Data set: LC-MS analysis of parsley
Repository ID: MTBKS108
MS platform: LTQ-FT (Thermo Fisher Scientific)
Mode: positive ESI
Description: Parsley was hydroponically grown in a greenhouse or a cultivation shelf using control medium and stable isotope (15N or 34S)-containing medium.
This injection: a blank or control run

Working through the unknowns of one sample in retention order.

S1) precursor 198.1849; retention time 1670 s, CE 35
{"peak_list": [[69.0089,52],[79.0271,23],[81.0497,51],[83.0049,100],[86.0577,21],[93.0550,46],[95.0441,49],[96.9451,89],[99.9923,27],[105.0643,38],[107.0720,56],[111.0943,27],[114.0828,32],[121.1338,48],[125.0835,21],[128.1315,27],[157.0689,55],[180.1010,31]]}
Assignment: Ion formula probably C12H24NO+. This scan alone may not settle the call. Much of the strong signal is not assigned to this ion.

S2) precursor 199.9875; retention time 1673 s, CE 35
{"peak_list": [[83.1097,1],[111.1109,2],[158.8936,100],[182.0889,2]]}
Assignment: Reads as inorganic or metal-containing ion. (p = 0.65)

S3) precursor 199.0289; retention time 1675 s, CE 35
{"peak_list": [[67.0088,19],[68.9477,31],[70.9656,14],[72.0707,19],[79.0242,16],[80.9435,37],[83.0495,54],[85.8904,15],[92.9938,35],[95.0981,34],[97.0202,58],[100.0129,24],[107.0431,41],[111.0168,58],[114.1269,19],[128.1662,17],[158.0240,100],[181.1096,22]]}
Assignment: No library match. Formula: undetermined. Small ions: 83.0495 C5H7O+.

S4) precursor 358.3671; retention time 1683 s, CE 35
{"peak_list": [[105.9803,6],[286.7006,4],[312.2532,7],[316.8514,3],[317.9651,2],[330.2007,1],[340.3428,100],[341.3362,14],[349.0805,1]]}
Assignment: Ion formula probably C22H48NO2+. Much of the strong signal is not assigned to this ion.

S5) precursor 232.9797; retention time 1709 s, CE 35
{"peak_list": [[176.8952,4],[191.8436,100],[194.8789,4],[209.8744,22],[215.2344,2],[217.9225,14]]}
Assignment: Reads as inorganic or metal-containing ion. (p = 0.80)

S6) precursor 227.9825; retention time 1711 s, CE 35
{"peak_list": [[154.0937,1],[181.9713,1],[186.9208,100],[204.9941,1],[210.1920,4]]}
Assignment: Reads as inorganic or metal-containing ion. (p = 0.65)

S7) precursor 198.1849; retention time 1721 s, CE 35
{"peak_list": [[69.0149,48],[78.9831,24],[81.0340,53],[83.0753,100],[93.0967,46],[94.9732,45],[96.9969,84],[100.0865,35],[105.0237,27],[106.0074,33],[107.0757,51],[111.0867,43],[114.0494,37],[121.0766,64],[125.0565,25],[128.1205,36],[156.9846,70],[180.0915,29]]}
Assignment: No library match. Formula: undetermined.

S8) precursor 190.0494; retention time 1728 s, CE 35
{"peak_list": [[56.9360,1],[129.1539,2],[133.0592,1],[146.1526,1],[149.0230,100,"C8H5O3+ (C2H3N lost)"],[151.8759,1],[154.0767,1],[157.9686,1],[162.1576,11],[171.1056,3],[172.0568,80],[173.1419,2],[174.0890,3],[175.1509,3]]}
Assignment: Ion formula probably C10H8NO3+. (p = 0.71) The spectrum may be mixed.

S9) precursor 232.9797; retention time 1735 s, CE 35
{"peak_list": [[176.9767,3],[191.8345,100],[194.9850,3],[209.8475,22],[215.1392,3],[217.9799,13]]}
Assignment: Reads as inorganic or metal-containing ion. This scan alone may not settle the call. (p = 0.78)

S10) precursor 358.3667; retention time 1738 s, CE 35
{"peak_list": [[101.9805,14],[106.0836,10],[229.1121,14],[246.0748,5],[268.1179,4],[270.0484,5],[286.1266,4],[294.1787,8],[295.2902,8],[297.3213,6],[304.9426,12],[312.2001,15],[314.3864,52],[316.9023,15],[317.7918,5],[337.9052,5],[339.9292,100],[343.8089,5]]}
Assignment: Ion formula probably C22H48NO2+. This scan alone may not settle the call. Much of the strong signal is not assigned to this ion.

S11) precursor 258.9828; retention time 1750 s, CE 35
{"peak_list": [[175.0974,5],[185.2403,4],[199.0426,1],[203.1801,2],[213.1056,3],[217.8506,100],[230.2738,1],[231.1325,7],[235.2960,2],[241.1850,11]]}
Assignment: Ion formula probably C7H8BrN4O2+. Much of the strong signal is not assigned to this ion. The spectrum may be mixed.

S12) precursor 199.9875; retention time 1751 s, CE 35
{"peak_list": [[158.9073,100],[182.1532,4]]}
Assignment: Reads as inorganic or metal-containing ion. This scan alone may not settle the call. (p = 0.78) The spectrum may be mixed.

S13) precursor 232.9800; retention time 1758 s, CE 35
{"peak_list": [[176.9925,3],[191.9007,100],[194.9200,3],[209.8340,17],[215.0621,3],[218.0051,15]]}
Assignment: Reads as inorganic or metal-containing ion. (p = 0.65) The spectrum may be mixed.

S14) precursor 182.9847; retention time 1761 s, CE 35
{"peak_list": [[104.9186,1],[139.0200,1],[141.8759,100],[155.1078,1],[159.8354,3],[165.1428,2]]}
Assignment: Reads as inorganic or metal-containing ion. (p = 0.65)

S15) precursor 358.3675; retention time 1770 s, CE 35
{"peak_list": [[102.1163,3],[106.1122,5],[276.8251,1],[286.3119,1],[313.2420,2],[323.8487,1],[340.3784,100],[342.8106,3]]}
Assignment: Ion formula probably C22H48NO2+. Much of the strong signal is not assigned to this ion.

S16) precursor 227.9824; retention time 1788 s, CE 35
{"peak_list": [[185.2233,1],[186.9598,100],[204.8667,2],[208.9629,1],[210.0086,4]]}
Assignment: Reads as inorganic or metal-containing ion. (p = 0.65)

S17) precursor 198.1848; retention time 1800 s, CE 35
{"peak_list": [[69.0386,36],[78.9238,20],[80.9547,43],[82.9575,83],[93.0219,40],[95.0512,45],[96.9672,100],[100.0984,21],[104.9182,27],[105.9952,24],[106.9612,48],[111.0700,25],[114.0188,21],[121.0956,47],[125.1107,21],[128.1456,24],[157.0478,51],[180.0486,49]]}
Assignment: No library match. Formula: undetermined. The spectrum may be mixed.

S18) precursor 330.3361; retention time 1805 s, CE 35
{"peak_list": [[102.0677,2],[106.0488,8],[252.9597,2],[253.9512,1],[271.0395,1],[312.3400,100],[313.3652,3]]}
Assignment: Ion formula probably C20H44NO2+. Much of the strong signal is not assigned to this ion.

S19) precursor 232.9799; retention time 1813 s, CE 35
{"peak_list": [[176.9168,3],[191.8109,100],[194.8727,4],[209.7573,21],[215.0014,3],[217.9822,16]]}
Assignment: Reads as inorganic or metal-containing ion. This scan alone may not settle the call. (p = 0.78)

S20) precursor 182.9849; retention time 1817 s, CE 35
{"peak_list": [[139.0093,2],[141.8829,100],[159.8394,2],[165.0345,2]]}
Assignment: Reads as inorganic or metal-containing ion. (p = 0.65) The spectrum may be mixed.

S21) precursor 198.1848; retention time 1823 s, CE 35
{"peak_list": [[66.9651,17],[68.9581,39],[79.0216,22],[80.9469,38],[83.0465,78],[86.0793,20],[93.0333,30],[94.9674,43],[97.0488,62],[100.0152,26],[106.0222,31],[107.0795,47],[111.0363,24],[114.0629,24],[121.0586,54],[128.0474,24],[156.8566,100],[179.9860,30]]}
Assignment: Ion formula probably C12H24NO+. Much of the strong signal is not assigned to this ion.

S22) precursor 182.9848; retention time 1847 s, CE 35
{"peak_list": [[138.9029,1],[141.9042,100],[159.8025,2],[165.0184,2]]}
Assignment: Reads as inorganic or metal-containing ion. (p = 0.65)

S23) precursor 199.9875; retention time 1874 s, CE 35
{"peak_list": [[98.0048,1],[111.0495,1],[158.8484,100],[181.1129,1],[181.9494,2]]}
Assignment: Reads as inorganic or metal-containing ion. (p = 0.65) The spectrum may be mixed.

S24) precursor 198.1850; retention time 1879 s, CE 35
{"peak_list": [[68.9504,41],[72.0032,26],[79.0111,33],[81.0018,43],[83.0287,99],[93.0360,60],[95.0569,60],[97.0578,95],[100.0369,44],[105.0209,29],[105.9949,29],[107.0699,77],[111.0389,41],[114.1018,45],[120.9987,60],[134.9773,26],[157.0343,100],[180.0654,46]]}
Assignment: Ion formula probably C12H24NO+. Much of the strong signal is not assigned to this ion.

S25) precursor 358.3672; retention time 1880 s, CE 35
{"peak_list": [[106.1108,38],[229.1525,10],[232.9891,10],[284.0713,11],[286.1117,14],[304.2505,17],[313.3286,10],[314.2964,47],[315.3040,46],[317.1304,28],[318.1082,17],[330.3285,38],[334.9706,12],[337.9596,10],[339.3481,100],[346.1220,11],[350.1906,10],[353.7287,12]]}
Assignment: Ion formula probably C22H48NO2+. Much of the strong signal is not assigned to this ion.
